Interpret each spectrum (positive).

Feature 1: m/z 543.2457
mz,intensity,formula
72.080,7,C4H10N+
86.096,16,C5H12N+
120.081,100,C8H10N+
134.012,4,
136.076,40,C8H10NO+
183.149,7,C10H19N2O+
199.181,8,C11H23N2O+
211.142,6,
217.119,9,
218.122,5,
219.150,7,
233.093,16,C12H13N2O3+
235.108,14,C12H15N2O3+
251.103,14,C12H15N2O4+
265.155,41,C14H21N2O3+
279.099,31,
360.197,7,C24H26NO2+
384.261,4,
426.172,8,
434.980,5,
Assignment: Ion C27H35N4O8+, likely [M+H]+ of C27H34N4O8; structure open. Estimated probability 0.79. It comes off at 4.3 min.
Chance of each structure for C27H34N4O8 [M+H]+: 5% CC(C)C(NC(=O)C(Cc1ccccc1)NC(=O)C(CC(=O)O)NC(=O)C(N)Cc1ccc(O)cc1)C(=O)O (in silico); 5% CC(C)C(NC(=O)C(Cc1ccccc1)NC(=O)C(Cc1ccc(O)cc1)NC(=O)C(N)CC(=O)O)C(=O)O (in silico); 90% other

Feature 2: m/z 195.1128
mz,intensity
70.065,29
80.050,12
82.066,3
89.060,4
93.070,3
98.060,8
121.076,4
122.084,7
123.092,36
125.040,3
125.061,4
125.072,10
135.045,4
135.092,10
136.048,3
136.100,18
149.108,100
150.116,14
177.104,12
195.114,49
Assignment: Tentative composition C10H15N2O2+. The call may need more than this one scan. It comes off at 4.4 min.

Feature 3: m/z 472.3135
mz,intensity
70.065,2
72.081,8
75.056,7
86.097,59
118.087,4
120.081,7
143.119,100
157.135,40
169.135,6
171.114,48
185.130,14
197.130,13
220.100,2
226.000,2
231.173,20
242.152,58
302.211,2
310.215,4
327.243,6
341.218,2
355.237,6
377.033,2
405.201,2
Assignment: Ion C22H42N5O6+, likely [M+H]+ of C22H41N5O6; structure open. It comes off at 4.6 min.

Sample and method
Sample origin: Amycolatopsis japonicum
Mass spectrometer: Orbitrap ID-X
Preparation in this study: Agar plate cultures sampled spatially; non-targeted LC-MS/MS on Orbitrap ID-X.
Setting: agar plate
Genotype: EDDS gene deletion mutant
Data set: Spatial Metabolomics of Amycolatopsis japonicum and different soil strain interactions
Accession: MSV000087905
